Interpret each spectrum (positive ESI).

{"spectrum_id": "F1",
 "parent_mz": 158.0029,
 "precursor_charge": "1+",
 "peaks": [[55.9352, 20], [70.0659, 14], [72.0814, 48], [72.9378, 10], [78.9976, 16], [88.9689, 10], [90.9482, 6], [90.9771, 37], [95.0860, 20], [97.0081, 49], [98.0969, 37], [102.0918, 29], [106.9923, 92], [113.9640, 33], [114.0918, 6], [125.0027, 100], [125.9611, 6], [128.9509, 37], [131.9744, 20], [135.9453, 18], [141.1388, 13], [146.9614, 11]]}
No confident formula. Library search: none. RT 256 s.

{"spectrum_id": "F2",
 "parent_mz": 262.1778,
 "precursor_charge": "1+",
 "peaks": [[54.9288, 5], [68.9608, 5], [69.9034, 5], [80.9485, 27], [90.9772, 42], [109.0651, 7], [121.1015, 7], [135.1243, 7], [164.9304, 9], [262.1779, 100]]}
Likely inorganic or metal-containing ion. This scan alone may not settle the call. (p = 0.78). RT 255 s.

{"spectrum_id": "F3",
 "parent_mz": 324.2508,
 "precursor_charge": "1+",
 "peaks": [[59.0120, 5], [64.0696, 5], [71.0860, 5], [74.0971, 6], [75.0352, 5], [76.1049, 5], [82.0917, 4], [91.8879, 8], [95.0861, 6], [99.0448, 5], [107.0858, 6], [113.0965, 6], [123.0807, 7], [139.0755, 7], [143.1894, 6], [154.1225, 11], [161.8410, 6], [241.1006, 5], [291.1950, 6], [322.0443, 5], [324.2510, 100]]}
Tentative composition C17H35NNaO3+. This ion alone may not settle the call. (p = 0.82). RT 258 s.
Peaks:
324.2510 C17H35NNaO3+ (precursor)
154.1225 C9H16NO+
139.0755 C8H11O2+
123.0807 C8H11O+
113.0965 C7H13O+
107.0858 C8H11+
99.0448 C5H7O2+
95.0861 C7H11+
74.0971 C4H12N+
71.0860 C5H11+
59.0120 C2H3O2+

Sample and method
Sample origin: Homo sapiens
Mass spectrometer: Q Exactive
Study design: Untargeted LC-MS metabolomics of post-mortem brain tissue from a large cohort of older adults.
Sample: material: brain tissue
Title: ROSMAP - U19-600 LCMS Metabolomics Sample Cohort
Tags: brain
Accession: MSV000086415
